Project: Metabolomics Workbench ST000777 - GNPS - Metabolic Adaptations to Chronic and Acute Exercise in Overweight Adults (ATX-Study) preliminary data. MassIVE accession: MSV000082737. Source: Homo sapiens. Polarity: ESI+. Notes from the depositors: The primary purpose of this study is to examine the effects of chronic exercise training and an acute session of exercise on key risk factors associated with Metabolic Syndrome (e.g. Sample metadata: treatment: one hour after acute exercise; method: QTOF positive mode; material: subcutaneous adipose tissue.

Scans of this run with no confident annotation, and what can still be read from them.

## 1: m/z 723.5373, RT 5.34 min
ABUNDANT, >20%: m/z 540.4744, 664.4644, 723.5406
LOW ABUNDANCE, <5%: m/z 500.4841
Tentatively the lipid SM 34:2;O2 (C39H77N2O6P, [M+Na]+). Estimated probability 0.55.
Annotated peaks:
- m/z 723.5406 C39H77N2NaO6P+ (precursor)
- m/z 664.4644 C36H68NNaO6P+

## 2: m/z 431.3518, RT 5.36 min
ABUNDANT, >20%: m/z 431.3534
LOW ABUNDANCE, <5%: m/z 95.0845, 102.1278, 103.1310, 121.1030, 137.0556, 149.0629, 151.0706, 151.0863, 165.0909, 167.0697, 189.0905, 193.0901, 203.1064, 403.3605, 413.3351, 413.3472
Tentative composition C28H47O3+. A better scan would help confirm this.

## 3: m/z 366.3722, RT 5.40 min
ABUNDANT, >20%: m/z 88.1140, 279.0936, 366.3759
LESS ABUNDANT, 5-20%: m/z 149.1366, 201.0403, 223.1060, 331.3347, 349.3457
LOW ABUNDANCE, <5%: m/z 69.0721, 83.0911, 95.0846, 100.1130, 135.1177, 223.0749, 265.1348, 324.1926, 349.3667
Mass differences fit NH3 to 349.3457, H2O + NH3 to 331.3347.

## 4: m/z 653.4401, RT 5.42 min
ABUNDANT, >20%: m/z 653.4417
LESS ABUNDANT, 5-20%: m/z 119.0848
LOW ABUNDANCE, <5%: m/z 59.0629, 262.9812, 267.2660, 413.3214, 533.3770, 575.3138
Tentative composition C40H61O7+. Another ion of the same compound would help confirm this. Estimated probability 0.85.
Annotated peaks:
- m/z 653.4417 C40H61O7+ (precursor)
- m/z 533.3770 C39H49O+
- m/z 413.3214 C31H41+
- m/z 119.0848 C9H11+

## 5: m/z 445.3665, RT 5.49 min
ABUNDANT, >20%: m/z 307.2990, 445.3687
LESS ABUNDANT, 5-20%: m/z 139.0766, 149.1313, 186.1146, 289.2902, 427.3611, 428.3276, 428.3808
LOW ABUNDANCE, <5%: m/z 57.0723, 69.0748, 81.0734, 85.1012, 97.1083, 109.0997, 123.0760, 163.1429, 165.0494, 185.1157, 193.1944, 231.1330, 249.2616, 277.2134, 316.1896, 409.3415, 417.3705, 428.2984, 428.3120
Tentative composition C29H49O3+.

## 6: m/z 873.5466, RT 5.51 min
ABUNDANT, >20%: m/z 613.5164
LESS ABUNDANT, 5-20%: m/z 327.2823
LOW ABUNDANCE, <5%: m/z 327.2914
Tentatively the lipid PI 37:4 (C46H81O13P, [M+H]+). Estimated probability 0.63.
Annotated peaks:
- m/z 613.5164 C40H69O4+

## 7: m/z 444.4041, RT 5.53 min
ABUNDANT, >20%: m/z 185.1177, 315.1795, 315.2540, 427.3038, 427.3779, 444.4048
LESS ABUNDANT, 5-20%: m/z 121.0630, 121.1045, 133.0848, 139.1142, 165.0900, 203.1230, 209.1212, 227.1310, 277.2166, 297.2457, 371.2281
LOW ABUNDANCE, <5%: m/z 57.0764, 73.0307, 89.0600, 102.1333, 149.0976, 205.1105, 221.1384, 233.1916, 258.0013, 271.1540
Tentative composition C26H54NO4+. Another ion of the same compound would help confirm this. Estimated probability 0.50.
Annotated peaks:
- m/z 444.4048 C26H54NO4+ (precursor)
- m/z 427.3779 C26H51O4+
- m/z 315.2540 C18H35O4+
- m/z 185.1177 C10H17O3+

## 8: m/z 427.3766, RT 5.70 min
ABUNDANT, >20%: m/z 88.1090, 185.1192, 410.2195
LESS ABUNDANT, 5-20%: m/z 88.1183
Tentative composition C26H51O4+.
